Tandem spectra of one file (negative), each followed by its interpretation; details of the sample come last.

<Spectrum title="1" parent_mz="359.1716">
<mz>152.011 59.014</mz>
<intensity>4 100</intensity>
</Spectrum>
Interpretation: Ion formula probably C17H27O8-. Estimated probability 0.74. CE 27.5.
Peak assignments: 59.014 C2H3O2-

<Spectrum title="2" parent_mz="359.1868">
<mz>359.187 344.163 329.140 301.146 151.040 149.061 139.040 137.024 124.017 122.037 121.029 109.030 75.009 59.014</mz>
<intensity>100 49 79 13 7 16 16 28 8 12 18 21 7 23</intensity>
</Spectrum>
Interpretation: Tentatively COc1ccc(CC(C)C(C)Cc2cc(O)c(OC)c(O)c2)cc1OC or a related isomer (C21H28O5, [M-H]-). Class: Dibenzylbutane lignans. Estimated probability 0.50. CE 27.5.
Peak assignments: 359.187 C21H27O5- (precursor); 344.163 C20H24O5-•; 329.140 C19H21O5- (C2H6 lost); 151.040 C8H7O3-; 149.061 C9H9O2-; 139.040 C7H7O3-; 137.024 C7H5O3-; 124.017 C6H4O3-•; 122.037 C7H6O2-•; 121.029 C7H5O2-; 109.030 C6H5O2-; 75.009 C2H3O3-; 59.014 C2H3O2-

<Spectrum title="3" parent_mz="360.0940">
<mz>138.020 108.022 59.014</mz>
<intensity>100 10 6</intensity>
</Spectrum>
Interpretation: Tentatively p-Nitrophenyl-alpha-galactopyranoside, O=[N+]([O-])c1ccc(OC2OC(CO)C(O)C(O)C2O)cc1 or a related isomer (C12H15NO8, [M+CH3COO]-). Estimated probability 0.52. CE 27.5.
Peak assignments: 138.020 C6H4NO3-; 108.022 C6H4O2-•; 59.014 C2H3O2-
Ranked candidates for C12H15NO8 [M+CH3COO]-: p-Nitrophenyl-alpha-galactopyranoside, O=[N+]([O-])c1ccc(OC2OC(CO)C(O)C(O)C2O)cc1 (0.52); O=[N+]([O-])c1ccccc1OC1OC(CO)C(O)C(O)C1O (0.24); not listed (0.24)

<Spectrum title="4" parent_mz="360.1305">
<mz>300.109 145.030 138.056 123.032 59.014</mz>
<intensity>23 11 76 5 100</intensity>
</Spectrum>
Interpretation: Ion formula probably C15H22NO9-. Estimated probability 0.62. CE 27.5.
Peak assignments: 300.109 C13H18NO7- (C2H4O2 lost); 145.030 C9H5O2-; 138.056 C7H8NO2-; 59.014 C2H3O2-

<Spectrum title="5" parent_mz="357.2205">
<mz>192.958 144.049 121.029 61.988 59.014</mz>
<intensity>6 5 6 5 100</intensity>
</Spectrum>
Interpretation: Ion formula probably C20H34ClO3-. Estimated probability 0.52. CE 27.5.
Peak assignments: 121.029 C7H5O2-; 59.014 C2H3O2-

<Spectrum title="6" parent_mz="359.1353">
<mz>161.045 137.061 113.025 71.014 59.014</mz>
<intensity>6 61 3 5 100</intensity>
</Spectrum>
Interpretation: Likely OCCc1ccc(OC2OC(CO)C(O)C(O)C2O)cc1 or a close isomer (C14H20O7, [M+CH3COO]-). Class: Organooxygen compounds. Estimated probability 0.79. CE 27.5.
Peak assignments: 161.045 C6H9O5-; 137.061 C8H9O2-; 71.014 C3H3O2-; 59.014 C2H3O2-
Ranked candidates for C14H20O7 [M+CH3COO]-: OCCc1ccc(OC2OC(CO)C(O)C(O)C2O)cc1 (0.79); not listed (0.21)

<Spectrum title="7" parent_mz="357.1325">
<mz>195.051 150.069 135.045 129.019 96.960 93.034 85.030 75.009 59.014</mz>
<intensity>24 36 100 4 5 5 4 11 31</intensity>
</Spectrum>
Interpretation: Formula candidates: C13H26O9P-, score 0.73. Assuming C13H26O9P-: main product ions: 135.045 C8H7O2-, 93.034 C6H5O-, 75.009 C2H3O3-, 59.014 C2H3O2-. CE 27.5.

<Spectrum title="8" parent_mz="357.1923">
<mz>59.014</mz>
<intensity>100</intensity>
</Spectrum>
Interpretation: C18H29O7-; most likely C18H30O7 as [M-H]-. No structure assigned. Estimated probability 0.74. CE 27.5.
Peak assignments: 59.014 C2H3O2-

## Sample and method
Study organism: Illicium henryi
Acquired on: Q Exactive
Study: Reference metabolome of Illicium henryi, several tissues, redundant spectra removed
